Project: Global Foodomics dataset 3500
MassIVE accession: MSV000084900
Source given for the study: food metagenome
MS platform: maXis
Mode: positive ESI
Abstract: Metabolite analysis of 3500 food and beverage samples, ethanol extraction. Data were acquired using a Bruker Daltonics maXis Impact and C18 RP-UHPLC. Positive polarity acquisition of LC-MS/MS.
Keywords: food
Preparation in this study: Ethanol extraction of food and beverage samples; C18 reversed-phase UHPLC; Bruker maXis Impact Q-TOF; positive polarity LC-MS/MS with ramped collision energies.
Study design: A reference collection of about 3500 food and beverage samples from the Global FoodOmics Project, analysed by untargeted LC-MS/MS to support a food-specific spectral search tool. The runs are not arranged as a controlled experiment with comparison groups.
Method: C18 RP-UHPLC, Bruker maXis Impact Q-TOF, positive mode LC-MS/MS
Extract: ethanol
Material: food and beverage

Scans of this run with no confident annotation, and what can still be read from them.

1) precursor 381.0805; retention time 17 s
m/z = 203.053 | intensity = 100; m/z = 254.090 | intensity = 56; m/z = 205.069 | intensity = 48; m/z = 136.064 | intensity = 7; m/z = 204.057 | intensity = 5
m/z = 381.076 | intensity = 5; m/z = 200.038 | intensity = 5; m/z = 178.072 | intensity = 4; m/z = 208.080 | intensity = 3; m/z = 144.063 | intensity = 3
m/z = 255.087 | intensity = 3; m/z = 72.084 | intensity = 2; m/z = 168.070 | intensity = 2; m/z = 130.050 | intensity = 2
Ion formula C15H18NaO10+; adduct and structure open. A better scan would help confirm this.

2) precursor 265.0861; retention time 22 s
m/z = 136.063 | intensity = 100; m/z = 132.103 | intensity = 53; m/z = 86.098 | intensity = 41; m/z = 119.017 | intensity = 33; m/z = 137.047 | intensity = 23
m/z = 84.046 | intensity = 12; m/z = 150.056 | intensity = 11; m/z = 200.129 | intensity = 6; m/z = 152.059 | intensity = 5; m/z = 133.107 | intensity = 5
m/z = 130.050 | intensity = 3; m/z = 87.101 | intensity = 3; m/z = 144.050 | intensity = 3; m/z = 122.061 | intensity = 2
Ion formula C9H17N2O5S+; adduct and structure open. Class: Carboxylic acids and derivatives. A better scan would help confirm this.
Peaks:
  86.098: C5H12N+
  119.017: C4H7O2S+
  132.103: C6H14NO2+
  150.056: C8H8NO2+

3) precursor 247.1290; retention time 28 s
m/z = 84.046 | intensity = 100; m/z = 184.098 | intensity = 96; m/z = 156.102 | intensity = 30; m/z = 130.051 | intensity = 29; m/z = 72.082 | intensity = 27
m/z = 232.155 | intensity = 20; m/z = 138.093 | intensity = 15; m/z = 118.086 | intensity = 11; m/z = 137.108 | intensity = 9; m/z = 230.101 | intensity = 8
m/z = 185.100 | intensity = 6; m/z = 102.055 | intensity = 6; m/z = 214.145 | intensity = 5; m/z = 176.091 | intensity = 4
C10H19N2O5+; most likely C10H18N2O5 as [M+H]+. No structure assigned. Class: Carboxylic acids and derivatives. A better scan would help confirm this.
Peaks:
  84.046: C4H6NO+
  102.055: C4H8NO2+
  118.086: C5H12NO2+
  130.051: C5H8NO3+
  137.108: C8H13N2+
  138.093: C8H12NO+
  156.102: C8H14NO2+ (C2H5NO3 lost)
  184.098: C9H14NO3+ (CH5NO2 lost)

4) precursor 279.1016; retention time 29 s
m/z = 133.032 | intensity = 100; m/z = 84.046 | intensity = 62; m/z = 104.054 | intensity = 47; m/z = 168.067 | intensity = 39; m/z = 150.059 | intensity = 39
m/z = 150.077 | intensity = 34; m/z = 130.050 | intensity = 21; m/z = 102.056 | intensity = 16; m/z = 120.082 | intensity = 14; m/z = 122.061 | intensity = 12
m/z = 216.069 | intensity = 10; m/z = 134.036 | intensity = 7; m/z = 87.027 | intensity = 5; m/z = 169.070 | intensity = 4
Likely gamma-Glutamylmethionine, CSCCC(NC(=O)CCC(N)C(=O)O)C(=O)O (C10H18N2O5S, [M+H]+). Class: Carboxylic acids and derivatives.
Possible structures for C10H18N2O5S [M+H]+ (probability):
  0.77 gamma-Glutamylmethionine, CSCCC(NC(=O)CCC(N)C(=O)O)C(=O)O
  0.23 something else
Peaks:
  87.027: C4H7S+
  102.056: C4H8NO2+
  104.054: C4H10NS+
  120.082: C8H10N+
  122.061: C7H8NO+
  130.050: C5H8NO3+
  133.032: C5H9O2S+
  150.059: C5H12NO2S+
  150.077: C5H12NO4+
  168.067: C8H10NO3+

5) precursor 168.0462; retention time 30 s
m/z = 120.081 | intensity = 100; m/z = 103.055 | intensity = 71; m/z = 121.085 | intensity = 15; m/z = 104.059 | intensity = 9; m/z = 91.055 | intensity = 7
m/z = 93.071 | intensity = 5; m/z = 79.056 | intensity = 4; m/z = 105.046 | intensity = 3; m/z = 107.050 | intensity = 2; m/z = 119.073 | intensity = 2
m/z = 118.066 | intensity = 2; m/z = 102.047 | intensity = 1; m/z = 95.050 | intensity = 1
Small ions: 103.055 C8H7+, 93.071 C7H9+, 91.055 C7H7+. No confident formula. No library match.

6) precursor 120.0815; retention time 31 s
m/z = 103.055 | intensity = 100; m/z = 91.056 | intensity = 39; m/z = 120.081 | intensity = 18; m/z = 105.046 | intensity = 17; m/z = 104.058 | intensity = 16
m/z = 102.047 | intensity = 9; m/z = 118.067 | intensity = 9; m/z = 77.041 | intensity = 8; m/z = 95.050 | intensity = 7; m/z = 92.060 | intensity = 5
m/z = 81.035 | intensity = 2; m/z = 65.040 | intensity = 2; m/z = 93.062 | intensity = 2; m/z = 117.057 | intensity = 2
Ion formula C8H10N+; adduct and structure open. A better scan would help confirm this.
Peaks:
  103.055: C8H7+ (NH3 lost)
  120.081: precursor

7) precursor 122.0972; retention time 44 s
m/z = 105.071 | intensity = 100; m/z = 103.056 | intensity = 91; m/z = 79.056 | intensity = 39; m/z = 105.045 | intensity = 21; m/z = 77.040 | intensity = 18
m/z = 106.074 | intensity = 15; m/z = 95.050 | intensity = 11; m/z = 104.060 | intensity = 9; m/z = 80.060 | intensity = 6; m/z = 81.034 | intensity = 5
Ion formula C8H12N+; adduct and structure open. Possibly formed in the source.

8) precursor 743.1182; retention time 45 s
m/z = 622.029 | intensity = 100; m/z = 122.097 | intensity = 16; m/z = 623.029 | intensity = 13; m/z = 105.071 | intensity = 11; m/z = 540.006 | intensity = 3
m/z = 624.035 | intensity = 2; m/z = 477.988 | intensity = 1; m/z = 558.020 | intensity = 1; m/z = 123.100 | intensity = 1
Small ions: 122.097 C8H12N+, 105.071 C8H9+. No confident formula. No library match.

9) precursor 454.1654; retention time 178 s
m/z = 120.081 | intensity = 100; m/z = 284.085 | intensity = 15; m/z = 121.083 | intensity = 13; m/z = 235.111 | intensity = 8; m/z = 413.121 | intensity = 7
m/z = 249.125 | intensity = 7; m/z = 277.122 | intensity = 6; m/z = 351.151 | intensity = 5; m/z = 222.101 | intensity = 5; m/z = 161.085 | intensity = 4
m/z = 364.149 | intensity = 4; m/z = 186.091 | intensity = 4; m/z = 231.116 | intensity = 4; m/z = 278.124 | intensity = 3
C20H28N3O7S+; most likely C20H27N3O7S as [M+H]+. No structure assigned. Class: Carboxylic acids and derivatives.
Possible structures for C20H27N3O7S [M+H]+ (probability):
  0.16 C=CC[S+]([O-])CC(NC(=O)C(Cc1ccccc1)NC(=O)CCC(N)C(=O)O)C(=O)O (in silico)
  0.84 something else
Peaks:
  120.081: C8H10N+
  249.125: C13H17N2O3+
  284.085: C12H16N2O4S+•

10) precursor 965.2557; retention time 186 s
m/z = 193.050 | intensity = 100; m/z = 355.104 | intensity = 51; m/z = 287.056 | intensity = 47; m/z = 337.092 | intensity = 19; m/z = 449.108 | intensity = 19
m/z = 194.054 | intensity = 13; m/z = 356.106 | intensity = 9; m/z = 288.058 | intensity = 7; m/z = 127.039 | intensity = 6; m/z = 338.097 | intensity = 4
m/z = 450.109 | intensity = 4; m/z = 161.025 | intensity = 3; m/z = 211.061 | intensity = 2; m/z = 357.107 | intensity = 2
Tentatively COc1cc(C=CC(=O)OC2C(OC3C(Oc4c(-c5ccc(O)cc5)oc5cc(OC6OC(CO)C(O)C(O)C6O)cc(O)c5c4=O)OC(CO)C(O)C3O)OC(CO)C(O)C2O)cc(O)c1O or a related isomer (C43H48O25, [M+H]+). Class: Flavonoids.
Possible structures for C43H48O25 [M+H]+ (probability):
  0.15 COc1cc(C=CC(=O)OC2C(OC3C(Oc4c(-c5ccc(O)cc5)oc5cc(OC6OC(CO)C(O)C(O)C6O)cc(O)c5c4=O)OC(CO)C(O)C3O)OC(CO)C(O)C2O)cc(O)c1O
  0.85 something else
Peaks:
  127.039: C6H7O3+
  193.050: C10H9O4+
  287.056: C15H11O6+
  337.092: C16H17O8+
  355.104: C16H19O9+
  449.108: C21H21O11+

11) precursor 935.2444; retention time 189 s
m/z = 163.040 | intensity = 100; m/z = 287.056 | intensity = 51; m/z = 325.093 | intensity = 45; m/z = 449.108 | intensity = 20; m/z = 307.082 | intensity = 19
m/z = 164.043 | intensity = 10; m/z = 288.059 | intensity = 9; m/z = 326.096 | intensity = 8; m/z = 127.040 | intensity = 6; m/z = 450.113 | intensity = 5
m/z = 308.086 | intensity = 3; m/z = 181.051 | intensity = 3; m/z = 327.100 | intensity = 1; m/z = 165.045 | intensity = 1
Tentatively O=C(C=Cc1ccc(O)c(O)c1)OC1C(OC2C(Oc3c(-c4ccc(O)cc4)oc4cc(OC5OC(CO)C(O)C(O)C5O)cc(O)c4c3=O)OC(CO)C(O)C2O)OC(CO)C(O)C1O or a related isomer (C42H46O24, [M+H]+). Class: Flavonoids.
Possible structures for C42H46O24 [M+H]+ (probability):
  0.32 O=C(C=Cc1ccc(O)c(O)c1)OC1C(OC2C(Oc3c(-c4ccc(O)cc4)oc4cc(OC5OC(CO)C(O)C(O)C5O)cc(O)c4c3=O)OC(CO)C(O)C2O)OC(CO)C(O)C1O
  0.06 O=C(C=Cc1ccc(O)c(O)c1)OC1C(O)C(CO)OC(OC2C(Oc3c(-c4ccc(O)cc4)oc4cc(OC5OC(CO)C(O)C(O)C5O)cc(O)c4c3=O)OC(CO)C(O)C2O)C1O
  0.06 O=C(C=Cc1ccc(O)c(O)c1)OCC1OC(OC2C(Oc3c(-c4ccc(O)cc4)oc4cc(OC5OC(CO)C(O)C(O)C5O)cc(O)c4c3=O)OC(CO)C(O)C2O)C(O)C(O)C1O
  0.06 O=C(C=Cc1ccc(O)c(O)c1)OCC1OC(Oc2c(-c3ccc(O)cc3)oc3cc(OC4OC(CO)C(O)C(O)C4O)cc(O)c3c2=O)C(OC2OC(CO)C(O)C(O)C2O)C(O)C1O
  0.50 something else
Peaks:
  127.040: C6H7O3+
  163.040: C9H7O3+
  287.056: C15H11O6+
  307.082: C15H15O7+
  325.093: C15H17O8+

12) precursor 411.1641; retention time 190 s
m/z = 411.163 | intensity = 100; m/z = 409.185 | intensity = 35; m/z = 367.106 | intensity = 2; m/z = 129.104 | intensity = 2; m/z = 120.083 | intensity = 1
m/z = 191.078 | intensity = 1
Ion formula C18H28NaO9+; adduct and structure open. A better scan would help confirm this.

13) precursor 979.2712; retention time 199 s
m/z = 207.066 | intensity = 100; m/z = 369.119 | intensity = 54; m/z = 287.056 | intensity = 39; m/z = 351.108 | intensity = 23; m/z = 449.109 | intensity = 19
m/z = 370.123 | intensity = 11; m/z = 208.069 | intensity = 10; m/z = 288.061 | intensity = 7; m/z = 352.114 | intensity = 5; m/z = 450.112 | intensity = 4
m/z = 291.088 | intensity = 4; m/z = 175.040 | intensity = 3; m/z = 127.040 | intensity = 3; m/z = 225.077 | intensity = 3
Tentatively COc1cc(C=CC(=O)OC2C(OC3C(Oc4c(-c5ccc(O)cc5)oc5cc(OC6OC(CO)C(O)C(O)C6O)cc(O)c5c4=O)OC(CO)C(O)C3O)OC(CO)C(O)C2O)cc(OC)c1O or a related isomer (C44H50O25, [M+H]+). Class: Flavonoids.
Possible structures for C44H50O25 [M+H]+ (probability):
  0.11 COc1cc(C=CC(=O)OC2C(OC3C(Oc4c(-c5ccc(O)cc5)oc5cc(OC6OC(CO)C(O)C(O)C6O)cc(O)c5c4=O)OC(CO)C(O)C3O)OC(CO)C(O)C2O)cc(OC)c1O
  0.10 COc1cc(C=CC(=O)OC2C(Oc3c(-c4ccc(O)cc4)oc4cc(OC5OC(CO)C(O)C(O)C5OC5OC(CO)C(O)C(O)C5O)cc(O)c4c3=O)OC(CO)C(O)C2O)cc(OC)c1O
  0.04 COc1cc(C=CC(=O)OCC2OC(OC3C(Oc4c(-c5ccc(O)cc5)oc5cc(OC6OC(CO)C(O)C(O)C6O)cc(O)c5c4=O)OC(CO)C(O)C3O)C(O)C(O)C2O)cc(OC)c1O
  0.75 something else
Peaks:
  207.066: C11H11O4+
  287.056: C15H11O6+
  351.108: C17H19O8+
  369.119: C17H21O9+
  449.109: C21H21O11+

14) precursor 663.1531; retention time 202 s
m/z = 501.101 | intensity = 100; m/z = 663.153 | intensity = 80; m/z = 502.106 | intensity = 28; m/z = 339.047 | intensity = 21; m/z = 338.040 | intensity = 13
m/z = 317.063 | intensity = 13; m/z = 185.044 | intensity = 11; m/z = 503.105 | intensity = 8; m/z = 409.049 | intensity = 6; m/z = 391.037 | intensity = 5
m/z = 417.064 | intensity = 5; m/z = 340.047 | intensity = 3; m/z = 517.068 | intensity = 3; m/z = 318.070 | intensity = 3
Neutral losses: C6H10O5 to 501.101, C12H20O10 to 339.047. No confident formula. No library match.

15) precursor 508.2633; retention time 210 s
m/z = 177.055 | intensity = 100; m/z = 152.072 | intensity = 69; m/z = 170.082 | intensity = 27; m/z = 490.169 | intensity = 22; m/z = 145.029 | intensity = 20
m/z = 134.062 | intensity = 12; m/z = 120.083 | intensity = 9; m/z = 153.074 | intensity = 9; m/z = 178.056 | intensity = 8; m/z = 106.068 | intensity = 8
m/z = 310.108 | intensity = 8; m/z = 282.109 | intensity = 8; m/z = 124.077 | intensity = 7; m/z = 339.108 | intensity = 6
Small ions: 170.082 C8H12NO3+, 152.072 C8H10NO2+, 124.077 C7H10NO+. No confident formula. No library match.

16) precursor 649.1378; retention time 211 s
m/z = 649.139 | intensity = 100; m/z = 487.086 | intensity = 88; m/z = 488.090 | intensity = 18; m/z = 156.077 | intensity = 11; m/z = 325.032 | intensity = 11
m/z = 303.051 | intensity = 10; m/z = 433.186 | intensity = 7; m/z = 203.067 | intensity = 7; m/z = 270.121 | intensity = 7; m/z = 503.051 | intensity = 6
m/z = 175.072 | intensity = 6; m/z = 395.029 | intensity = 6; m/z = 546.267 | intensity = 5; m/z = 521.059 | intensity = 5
Tentatively q-Gal-glu, O=c1c(OC2OC(CO)C(O)C(O)C2O)c(-c2ccc(O)c(O)c2)oc2cc(OC3OC(CO)C(O)C(O)C3O)cc(O)c12 or a related isomer (C27H30O17, [M+Na]+). Class: Flavonoids.
Possible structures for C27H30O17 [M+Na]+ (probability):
  0.10 q-Gal-glu, O=c1c(OC2OC(CO)C(O)C(O)C2O)c(-c2ccc(O)c(O)c2)oc2cc(OC3OC(CO)C(O)C(O)C3O)cc(O)c12
  0.90 something else
Peaks:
  303.051: C15H11O7+
  395.029: C7H16NaO17+
  487.086: C21H20NaO12+
  521.059: C22H17O15+
  649.139: precursor

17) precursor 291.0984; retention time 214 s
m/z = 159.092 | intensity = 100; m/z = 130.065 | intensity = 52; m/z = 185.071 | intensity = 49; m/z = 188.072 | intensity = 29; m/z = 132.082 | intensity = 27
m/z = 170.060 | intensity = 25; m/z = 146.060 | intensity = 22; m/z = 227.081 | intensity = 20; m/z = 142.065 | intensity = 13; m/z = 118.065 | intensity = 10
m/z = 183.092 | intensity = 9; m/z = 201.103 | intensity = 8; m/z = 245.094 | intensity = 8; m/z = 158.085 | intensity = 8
Tentatively Malonyltryptophan, O=C(O)CC(=O)NC(Cc1c[nH]c2ccccc12)C(=O)O (C14H14N2O5, [M+H]+). Class: Carboxylic acids and derivatives.
Possible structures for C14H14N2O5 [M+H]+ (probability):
  0.67 Malonyltryptophan, O=C(O)CC(=O)NC(Cc1c[nH]c2ccccc12)C(=O)O
  0.33 something else
Peaks:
  118.065: C8H8N+
  130.065: C9H8N+
  132.082: C9H10N+
  142.065: C10H8N+
  146.060: C9H8NO+
  159.092: C10H11N2+
  170.060: C11H8NO+
  183.092: C12H11N2+
  185.071: C11H9N2O+
  188.072: C11H10NO2+
  201.103: C12H13N2O+ (C2H2O4 lost)
  227.081: C10H13NO5+•
  245.094: C13H13N2O3+ (CH2O2 lost)

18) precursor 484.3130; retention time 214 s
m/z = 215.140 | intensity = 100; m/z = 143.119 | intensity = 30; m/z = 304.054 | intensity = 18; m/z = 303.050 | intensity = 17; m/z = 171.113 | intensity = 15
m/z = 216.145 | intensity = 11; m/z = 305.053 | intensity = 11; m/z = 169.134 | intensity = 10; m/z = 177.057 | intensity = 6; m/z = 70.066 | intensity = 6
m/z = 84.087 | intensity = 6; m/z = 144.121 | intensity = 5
Tentative composition C23H42N5O6+. A better scan would help confirm this.
Peaks:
  70.066: C4H8N+
  143.119: C7H15N2O+
  169.134: C9H17N2O+
  215.140: C10H19N2O3+

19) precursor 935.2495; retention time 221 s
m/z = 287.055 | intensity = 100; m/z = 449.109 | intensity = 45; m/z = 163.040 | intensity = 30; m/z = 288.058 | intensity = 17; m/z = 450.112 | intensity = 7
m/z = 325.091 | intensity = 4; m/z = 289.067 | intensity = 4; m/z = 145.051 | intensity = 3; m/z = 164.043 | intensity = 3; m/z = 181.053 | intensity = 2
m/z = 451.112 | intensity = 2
Ion formula C42H47O24+; adduct and structure open.

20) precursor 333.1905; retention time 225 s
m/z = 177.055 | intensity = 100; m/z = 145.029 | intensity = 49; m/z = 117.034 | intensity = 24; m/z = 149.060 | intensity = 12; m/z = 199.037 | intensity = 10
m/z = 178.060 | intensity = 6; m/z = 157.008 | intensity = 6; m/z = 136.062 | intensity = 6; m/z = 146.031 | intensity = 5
Tentative composition C16H29O7+. A better scan would help confirm this.
Peaks:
  117.034: C8H5O+
  145.029: C9H5O2+
  149.060: C9H9O2+
  177.055: C10H9O3+

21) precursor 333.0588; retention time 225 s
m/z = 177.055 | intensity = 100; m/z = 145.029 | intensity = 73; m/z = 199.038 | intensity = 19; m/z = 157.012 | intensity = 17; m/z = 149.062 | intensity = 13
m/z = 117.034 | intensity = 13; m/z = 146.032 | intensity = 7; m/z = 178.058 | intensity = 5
Likely feruloyl malate, COc1cc(C=CC(=O)OC(CC(=O)O)C(=O)O)ccc1O (C14H14O8, [M+Na]+). Class: Cinnamic acids and derivatives.
Possible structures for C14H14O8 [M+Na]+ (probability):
  0.82 feruloyl malate, COc1cc(C=CC(=O)OC(CC(=O)O)C(=O)O)ccc1O
  0.18 something else
Peaks:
  117.034: C8H5O+
  145.029: C9H5O2+
  157.012: C4H6NaO5+
  177.055: C10H9O3+ feruloyl acylium
  199.038: C10H8NaO3+

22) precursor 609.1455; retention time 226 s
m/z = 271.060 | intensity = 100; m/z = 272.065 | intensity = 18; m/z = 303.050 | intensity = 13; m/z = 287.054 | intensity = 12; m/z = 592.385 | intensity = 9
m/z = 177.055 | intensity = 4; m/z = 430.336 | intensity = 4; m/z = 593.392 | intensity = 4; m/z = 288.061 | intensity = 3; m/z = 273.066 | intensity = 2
Tentative composition C27H29O16+. A better scan would help confirm this.
Possible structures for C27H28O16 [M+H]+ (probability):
  0.19 CC(O)(CC(=O)O)CC(=O)OCC1OC(Oc2c(-c3ccc(O)c(O)c3)oc3cc(O)cc(O)c3c2=O)C(O)C(O)C1O
  0.81 something else
Peaks:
  177.055: C10H9O3+
  271.060: C15H11O5+

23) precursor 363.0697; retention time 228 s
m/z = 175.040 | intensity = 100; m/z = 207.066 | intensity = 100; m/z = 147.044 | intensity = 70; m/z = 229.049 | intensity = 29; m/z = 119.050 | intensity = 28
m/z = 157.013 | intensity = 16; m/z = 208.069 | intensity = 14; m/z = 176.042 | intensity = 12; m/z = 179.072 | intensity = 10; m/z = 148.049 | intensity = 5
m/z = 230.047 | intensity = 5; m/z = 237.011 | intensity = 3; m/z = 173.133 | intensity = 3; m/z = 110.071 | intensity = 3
Likely Sinapoyl malate, COc1cc(C=CC(=O)OC(CC(=O)O)C(=O)O)cc(OC)c1O (C15H16O9, [M+Na]+). Class: Cinnamic acids and derivatives.
Possible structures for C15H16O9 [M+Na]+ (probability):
  0.73 Sinapoyl malate, COc1cc(C=CC(=O)OC(CC(=O)O)C(=O)O)cc(OC)c1O
  0.06 COc1cc(C=CC(=O)OC(=O)C(O)CC(=O)O)cc(OC)c1O
  0.21 something else
Peaks:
  119.050: C8H7O+
  147.044: C9H7O2+ coumaroyl acylium
  157.013: C6H5O5+
  175.040: C10H7O3+
  179.072: C10H11O3+
  207.066: C11H11O4+
  229.049: C11H10NaO4+

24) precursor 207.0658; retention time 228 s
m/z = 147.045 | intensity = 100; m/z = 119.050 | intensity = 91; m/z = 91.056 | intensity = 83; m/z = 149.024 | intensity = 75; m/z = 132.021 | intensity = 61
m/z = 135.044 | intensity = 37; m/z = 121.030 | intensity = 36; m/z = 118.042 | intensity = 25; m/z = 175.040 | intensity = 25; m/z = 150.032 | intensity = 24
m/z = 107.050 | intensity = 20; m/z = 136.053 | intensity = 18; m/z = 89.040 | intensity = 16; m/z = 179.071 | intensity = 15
Likely Sinapic acid, COc1cc(C=CC(=O)O)cc(OC)c1O or a close isomer (C11H12O5, [M+H-H2O]+). Class: Cinnamic acids and derivatives.
Possible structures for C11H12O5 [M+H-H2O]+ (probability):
  0.42 Sinapic acid, COc1cc(C=CC(=O)O)cc(OC)c1O
  0.58 something else
Peaks:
  89.040: C7H5+
  91.056: C7H7+
  107.050: C7H7O+
  118.042: C8H6O+•
  119.050: C8H7O+ (C3H4O3 lost)
  121.030: C7H5O2+ (C4H6O2 lost)
  135.044: C8H7O2+ (C3H4O2 lost)
  136.053: C8H8O2+•
  147.045: C9H7O2+ (C2H4O2 lost)
  149.024: C8H5O3+ (C3H6O lost)
  150.032: C8H6O3+•
  175.040: C10H7O3+ (CH4O lost)
  179.071: C10H11O3+ (CO lost)

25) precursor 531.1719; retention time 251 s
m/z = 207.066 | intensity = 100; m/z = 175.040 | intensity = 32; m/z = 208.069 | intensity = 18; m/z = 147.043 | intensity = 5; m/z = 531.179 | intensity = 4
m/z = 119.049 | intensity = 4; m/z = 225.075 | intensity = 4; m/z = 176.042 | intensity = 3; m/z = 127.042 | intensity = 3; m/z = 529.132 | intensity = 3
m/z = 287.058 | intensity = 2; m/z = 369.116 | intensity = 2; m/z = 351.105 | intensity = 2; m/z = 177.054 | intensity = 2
Ion formula C23H31O14+; adduct and structure open. A better scan would help confirm this.
Peaks:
  175.040: C10H7O3+
  207.066: C11H11O4+
  531.179: precursor

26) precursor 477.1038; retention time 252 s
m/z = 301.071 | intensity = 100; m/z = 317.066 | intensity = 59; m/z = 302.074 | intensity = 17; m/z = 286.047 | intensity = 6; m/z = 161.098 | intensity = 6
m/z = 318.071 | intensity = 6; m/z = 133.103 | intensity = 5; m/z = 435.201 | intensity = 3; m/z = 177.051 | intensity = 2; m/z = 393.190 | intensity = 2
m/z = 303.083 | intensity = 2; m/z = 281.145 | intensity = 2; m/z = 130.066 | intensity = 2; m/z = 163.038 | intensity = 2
Tentatively Chrysoeriol glucuronide, COc1cc(-c2cc(=O)c3c(O)cc(OC4OC(C(=O)O)C(O)C(O)C4O)cc3o2)ccc1O or a related isomer (C22H20O12, [M+H]+). Class: Flavonoids. A better scan would help confirm this.
Possible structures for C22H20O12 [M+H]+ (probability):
  0.24 Chrysoeriol glucuronide, COc1cc(-c2cc(=O)c3c(O)cc(OC4OC(C(=O)O)C(O)C(O)C4O)cc3o2)ccc1O
  0.15 Diosmetin 7-glucuronide, COc1ccc(-c2cc(=O)c3c(O)cc(OC4OC(C(=O)O)C(O)C(O)C4O)cc3o2)cc1O
  0.61 something else
Peaks:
  301.071: C16H13O6+
  317.066: C16H13O7+

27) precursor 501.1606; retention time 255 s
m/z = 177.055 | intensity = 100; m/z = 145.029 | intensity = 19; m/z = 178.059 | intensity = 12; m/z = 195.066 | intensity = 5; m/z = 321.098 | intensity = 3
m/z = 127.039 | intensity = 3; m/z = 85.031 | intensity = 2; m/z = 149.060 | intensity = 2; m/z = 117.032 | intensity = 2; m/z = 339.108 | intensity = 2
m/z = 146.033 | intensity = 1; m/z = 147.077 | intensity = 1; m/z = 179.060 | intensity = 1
C22H29O13+; most likely C22H30O14 as [M+H-H2O]+. No structure assigned. Class: Cinnamic acids and derivatives.
Possible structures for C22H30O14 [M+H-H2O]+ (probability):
  0.08 Sibiricose A5, COc1cc(C=CC(=O)OC2C(O)C(CO)OC2(CO)OC2OC(CO)C(O)C(O)C2O)ccc1O
  0.06 Arillatose B, COc1cc(C=CC(=O)OCC2OC(OC3(CO)OC(CO)C(O)C3O)C(O)C(O)C2O)ccc1O
  0.86 something else
Peaks:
  145.029: C9H5O2+
  177.055: C10H9O3+
  195.066: C10H11O4+

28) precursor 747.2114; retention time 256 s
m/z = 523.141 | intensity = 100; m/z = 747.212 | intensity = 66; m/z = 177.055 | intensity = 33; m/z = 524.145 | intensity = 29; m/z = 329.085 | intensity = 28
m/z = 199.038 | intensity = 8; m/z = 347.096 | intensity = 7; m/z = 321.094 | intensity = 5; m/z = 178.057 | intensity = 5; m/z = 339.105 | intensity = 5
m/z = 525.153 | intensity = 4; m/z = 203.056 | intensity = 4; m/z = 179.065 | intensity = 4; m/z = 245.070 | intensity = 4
Ion formula C33H40NaO18+; adduct and structure open. Another ion of the same compound would help confirm this.

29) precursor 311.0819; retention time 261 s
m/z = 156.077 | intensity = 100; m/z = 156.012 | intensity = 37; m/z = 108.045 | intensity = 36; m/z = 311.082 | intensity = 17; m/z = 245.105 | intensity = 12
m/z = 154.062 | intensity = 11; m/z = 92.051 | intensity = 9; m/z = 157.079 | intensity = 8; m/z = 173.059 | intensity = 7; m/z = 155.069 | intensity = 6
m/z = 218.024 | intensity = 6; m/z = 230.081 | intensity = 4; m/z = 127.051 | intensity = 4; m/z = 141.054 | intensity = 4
Likely Sulfadimethoxine, COc1cc(NS(=O)(=O)c2ccc(N)cc2)nc(OC)n1 (C12H14N4O4S, [M+H]+). Class: Benzene and substituted derivatives.
Possible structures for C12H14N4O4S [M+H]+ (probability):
  0.79 Sulfadimethoxine, COc1cc(NS(=O)(=O)c2ccc(N)cc2)nc(OC)n1
  0.09 sulphamoprine, COc1cc(OC)nc(NS(=O)(=O)c2ccc(N)cc2)n1
  0.05 Sulfadoxine, COc1ncnc(NS(=O)(=O)c2ccc(N)cc2)c1OC
  0.07 something else
Peaks:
  92.051: C6H6N+
  108.045: C6H6NO+
  127.051: C5H7N2O2+
  154.062: C6H8N3O2+
  156.012: C6H6NO2S+
  156.077: C6H10N3O2+
  218.024: C6H8N3O4S+ (C6H7N lost)
  245.105: C12H13N4O2+ (H2O2S lost)
  311.082: precursor
